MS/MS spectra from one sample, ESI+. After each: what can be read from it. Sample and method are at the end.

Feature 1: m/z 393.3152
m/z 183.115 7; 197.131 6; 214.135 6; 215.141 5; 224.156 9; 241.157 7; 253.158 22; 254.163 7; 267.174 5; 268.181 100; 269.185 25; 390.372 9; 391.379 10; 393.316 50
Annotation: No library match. Formula candidates: C28H41O+ (score 0.69, explains 56%). If C28H41O+: main product ions: 253.158 C18H21O+, 241.157 C17H21O+. Retention time: 625 s.

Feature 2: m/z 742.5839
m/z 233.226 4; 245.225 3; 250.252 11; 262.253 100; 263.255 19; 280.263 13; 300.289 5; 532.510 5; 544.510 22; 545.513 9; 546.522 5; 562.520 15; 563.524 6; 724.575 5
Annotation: Composition C42H80NO9+; not identified further. A better scan would help confirm this. Retention time: 628 s.

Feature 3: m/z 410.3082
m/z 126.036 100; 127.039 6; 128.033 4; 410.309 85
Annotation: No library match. Formula candidates: C24H44NO2S+ (score 0.54, explains 60%). If right, neutral C24H43NO2S, [M+H]+. Retention time: 631 s.

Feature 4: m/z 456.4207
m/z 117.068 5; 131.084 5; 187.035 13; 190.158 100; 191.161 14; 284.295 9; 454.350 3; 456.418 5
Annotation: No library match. Formula candidates: C31H54NO+ (score 0.79, explains 50%). If right, neutral C31H53NO, [M+H]+. If C31H54NO+: peaks explained: 190.158 C13H20N+, 131.084 C10H11+, 117.068 C9H9+. Retention time: 645 s.

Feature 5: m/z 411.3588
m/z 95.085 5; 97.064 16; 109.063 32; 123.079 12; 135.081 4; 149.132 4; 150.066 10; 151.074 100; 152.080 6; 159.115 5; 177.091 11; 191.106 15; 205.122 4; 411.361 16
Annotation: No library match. Formula: undetermined. Fragments with one fitting formula: 159.115 C12H15+, 97.064 C6H9O+. Retention time: 650 s.

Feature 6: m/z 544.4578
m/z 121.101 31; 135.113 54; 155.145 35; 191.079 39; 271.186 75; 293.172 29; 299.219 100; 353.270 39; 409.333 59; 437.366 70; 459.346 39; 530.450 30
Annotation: Main product ions: 299.219 C17H31O4+, 293.172 C17H25O4+. Ion formula probably C31H62NO6+. Retention time: 650 s.

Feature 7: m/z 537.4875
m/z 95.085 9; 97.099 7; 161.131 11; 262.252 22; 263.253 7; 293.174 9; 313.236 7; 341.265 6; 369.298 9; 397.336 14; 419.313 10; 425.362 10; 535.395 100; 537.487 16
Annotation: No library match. Formula: undetermined. Fragments with one fitting formula: 161.131 C12H17+, 95.085 C7H11+. Retention time: 658 s.

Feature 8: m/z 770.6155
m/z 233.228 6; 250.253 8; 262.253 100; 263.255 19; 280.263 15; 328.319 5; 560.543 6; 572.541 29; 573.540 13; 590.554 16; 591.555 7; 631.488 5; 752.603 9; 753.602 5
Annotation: Ion formula probably C44H84NO9+. A better scan would help confirm this. Retention time: 665 s.

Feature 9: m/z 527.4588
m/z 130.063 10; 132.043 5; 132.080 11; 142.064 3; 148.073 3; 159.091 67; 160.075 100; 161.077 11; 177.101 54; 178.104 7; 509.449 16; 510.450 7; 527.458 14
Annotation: Main product ions: 160.075 C10H10NO+, 159.091 C10H11N2+. [M+H]+ of C34H58N2O2; probably N-lignoceroyl-5-hydroxytryptamide, CCCCCCCCCCCCCCCCCCCCCCCC(=O)NCCc1c[nH]c2ccc(O)cc12 or a near isomer. Likely class: Indoles and derivatives. Estimated probability 0.79. Retention time: 669 s.
Chance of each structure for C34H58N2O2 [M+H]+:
  79% N-lignoceroyl-5-hydroxytryptamide, CCCCCCCCCCCCCCCCCCCCCCCC(=O)NCCc1c[nH]c2ccc(O)cc12
  21% other

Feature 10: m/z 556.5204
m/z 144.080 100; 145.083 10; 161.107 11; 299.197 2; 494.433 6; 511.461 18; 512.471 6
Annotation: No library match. Formula candidates: C36H66N3O+ (score 0.30, explains 51%). Neutral losses: C2H7N to 511.461. Fragments with one fitting formula: 144.080 C10H10N+. Retention time: 672 s.

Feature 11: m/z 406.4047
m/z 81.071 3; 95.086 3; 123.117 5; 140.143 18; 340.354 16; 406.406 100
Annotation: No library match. Formula candidates: C27H52NO+ (score 0.88, explains 71%). If right, neutral C27H51NO, [M+H]+. If C27H52NO+: assigned ions: 340.354 C22H46NO+, 140.143 C9H18N+, 95.086 C7H11+. Retention time: 672 s.

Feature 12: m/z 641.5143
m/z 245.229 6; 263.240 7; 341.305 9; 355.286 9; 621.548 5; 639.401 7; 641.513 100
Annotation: Ion formula probably C41H69O5+. A better scan would help confirm this. Retention time: 722 s.

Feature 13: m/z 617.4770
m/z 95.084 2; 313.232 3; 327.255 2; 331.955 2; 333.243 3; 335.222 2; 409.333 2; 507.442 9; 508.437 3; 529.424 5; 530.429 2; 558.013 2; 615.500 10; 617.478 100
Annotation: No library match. Formula: undetermined. Fragments with one fitting formula: 95.084 C7H11+. Retention time: 728 s.

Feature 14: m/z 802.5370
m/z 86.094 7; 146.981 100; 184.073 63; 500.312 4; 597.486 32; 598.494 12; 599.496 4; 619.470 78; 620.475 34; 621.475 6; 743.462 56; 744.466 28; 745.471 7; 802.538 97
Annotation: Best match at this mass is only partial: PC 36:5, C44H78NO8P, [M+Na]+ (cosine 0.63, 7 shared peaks). Formula: undetermined. Retention time: 791 s.

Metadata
Source given for the study: food metagenome
Mass spectrometer: maXis
Sample metadata: extract: ethanol-water (19:1); food category: food_source_complex; setting: solid material, frozen; material: Fondant_chocolate_covered; method: C18 reverse phase UHPLC, ESI positive, Bruker maXis impact HD
Project: GFOP - Food - Beverage - Data set 1
